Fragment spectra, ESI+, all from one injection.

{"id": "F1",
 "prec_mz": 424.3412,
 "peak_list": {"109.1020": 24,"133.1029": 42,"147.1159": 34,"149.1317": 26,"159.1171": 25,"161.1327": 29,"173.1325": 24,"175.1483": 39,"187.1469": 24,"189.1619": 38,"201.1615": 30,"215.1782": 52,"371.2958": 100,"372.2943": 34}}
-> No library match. No formula scored well. By mass alone: 173.1325 C13H17+, 161.1327 C12H17+, 159.1171 C12H15+. It comes off at 413 s.

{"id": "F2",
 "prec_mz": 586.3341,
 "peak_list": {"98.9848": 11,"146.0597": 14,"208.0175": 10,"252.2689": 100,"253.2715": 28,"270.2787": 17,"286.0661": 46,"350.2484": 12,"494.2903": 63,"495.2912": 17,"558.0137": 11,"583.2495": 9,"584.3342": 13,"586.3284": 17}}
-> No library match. No formula scored well. By mass alone: 146.0597 C9H8NO+. It comes off at 369 s.

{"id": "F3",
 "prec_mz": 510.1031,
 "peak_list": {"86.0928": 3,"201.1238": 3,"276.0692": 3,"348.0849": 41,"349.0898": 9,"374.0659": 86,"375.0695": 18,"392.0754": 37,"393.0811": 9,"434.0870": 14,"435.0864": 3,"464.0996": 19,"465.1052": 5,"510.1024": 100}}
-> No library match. Formula candidates: C20H25NNaO11S+ (score 0.47, explains 86%); C26H24NO6S2+ (score 0.37, explains 84%). It comes off at 227 s.

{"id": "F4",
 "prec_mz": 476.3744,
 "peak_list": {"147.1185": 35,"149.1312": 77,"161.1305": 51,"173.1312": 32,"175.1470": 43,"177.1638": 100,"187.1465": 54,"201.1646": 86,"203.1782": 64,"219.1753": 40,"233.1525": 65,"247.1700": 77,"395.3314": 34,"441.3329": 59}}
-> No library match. No formula scored well. It comes off at 406 s.

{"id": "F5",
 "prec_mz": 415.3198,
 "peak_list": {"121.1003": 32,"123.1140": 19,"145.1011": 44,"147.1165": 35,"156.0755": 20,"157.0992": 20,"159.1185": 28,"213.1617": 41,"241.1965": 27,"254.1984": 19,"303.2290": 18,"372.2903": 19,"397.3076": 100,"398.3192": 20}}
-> The ion is C27H43O3+. It comes off at 364 s.

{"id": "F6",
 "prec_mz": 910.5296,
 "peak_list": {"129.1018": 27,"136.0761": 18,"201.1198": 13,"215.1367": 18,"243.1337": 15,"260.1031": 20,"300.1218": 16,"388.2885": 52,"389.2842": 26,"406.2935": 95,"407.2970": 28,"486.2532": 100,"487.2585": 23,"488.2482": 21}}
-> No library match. No formula scored well. By mass alone: 136.0761 C8H10NO+, 129.1018 C6H13N2O+. Often a marker: 136.0761 (tyrosine immonium); isomers are possible. It comes off at 253 s.

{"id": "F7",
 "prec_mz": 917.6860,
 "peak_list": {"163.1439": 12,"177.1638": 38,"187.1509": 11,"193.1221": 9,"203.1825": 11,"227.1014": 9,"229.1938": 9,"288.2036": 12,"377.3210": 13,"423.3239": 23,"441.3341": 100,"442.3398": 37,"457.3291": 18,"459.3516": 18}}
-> Tentative composition C58H93O8+. It comes off at 408 s.

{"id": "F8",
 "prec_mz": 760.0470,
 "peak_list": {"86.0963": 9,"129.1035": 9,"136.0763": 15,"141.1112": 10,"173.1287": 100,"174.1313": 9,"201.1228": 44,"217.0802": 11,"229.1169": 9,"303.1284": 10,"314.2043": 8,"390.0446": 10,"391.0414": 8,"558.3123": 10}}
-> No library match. No formula scored well. By mass alone: 173.1287 C8H17N2O2+, 136.0763 C8H10NO+, 86.0963 C5H12N+. Often a marker: 136.0763 (tyrosine immonium); isomers are possible. It comes off at 233 s.

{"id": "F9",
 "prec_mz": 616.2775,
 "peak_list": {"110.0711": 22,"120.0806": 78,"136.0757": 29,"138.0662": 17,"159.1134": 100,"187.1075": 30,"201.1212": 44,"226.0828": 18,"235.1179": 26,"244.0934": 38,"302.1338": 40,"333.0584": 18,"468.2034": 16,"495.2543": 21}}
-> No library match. No formula scored well. By mass alone: 159.1134 C7H15N2O2+, 138.0662 C6H8N3O+, 136.0757 C8H10NO+, 120.0806 C8H10N+, 110.0711 C5H8N3+. Often a marker: 136.0757 (tyrosine immonium), 120.0806 (phenylalanine immonium), 110.0711 (histidine immonium); isomers are possible. It comes off at 230 s.

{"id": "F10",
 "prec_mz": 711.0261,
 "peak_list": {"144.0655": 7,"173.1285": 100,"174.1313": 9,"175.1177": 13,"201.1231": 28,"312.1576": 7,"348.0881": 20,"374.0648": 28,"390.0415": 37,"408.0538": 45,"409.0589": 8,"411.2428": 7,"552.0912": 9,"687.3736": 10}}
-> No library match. No formula scored well. By mass alone: 173.1285 C8H17N2O2+, 144.0655 C6H10NO3+. It comes off at 215 s.

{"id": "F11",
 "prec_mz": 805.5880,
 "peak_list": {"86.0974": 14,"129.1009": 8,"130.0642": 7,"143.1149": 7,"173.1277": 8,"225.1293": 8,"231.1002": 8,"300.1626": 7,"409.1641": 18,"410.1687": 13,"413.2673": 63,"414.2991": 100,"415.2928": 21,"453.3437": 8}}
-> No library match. No formula scored well. It comes off at 331 s.

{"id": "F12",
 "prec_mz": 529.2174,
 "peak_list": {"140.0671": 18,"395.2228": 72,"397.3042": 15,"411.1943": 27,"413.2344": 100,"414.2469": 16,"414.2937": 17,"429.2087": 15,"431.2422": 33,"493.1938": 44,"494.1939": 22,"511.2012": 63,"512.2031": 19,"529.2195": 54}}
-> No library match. No formula scored well. Precursor loses H3PO4 to 431.2422. It comes off at 329 s.

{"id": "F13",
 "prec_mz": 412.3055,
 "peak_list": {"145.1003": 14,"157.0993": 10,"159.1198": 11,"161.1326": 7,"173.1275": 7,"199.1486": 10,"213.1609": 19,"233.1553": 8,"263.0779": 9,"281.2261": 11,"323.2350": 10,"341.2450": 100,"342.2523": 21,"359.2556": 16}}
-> Tentative composition C23H42NO5+. It comes off at 262 s.

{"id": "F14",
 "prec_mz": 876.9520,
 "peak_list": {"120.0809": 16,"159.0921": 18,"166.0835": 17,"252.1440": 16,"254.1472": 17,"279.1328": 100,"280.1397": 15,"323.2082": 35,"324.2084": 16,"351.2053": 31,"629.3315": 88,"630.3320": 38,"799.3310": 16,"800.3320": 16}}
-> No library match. No formula scored well. By mass alone: 159.0921 C10H11N2+, 120.0809 C8H10N+. Often a marker: 159.0921 (tryptophan immonium), 120.0809 (phenylalanine immonium); isomers are possible. It comes off at 245 s.

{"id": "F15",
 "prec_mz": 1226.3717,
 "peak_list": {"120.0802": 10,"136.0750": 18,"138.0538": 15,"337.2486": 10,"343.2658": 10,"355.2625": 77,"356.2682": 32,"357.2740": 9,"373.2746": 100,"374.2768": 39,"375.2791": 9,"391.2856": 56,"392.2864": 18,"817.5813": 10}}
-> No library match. No formula scored well. It comes off at 300 s.

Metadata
Source: Mus musculus
Mass spectrometer: impact
Sample metadata: extract: methanol-water (1:1); health: healthy; material: caecum tissue; method: C18 RP-UHPLC, Bruker Maxis Impact, positive ESI
Project: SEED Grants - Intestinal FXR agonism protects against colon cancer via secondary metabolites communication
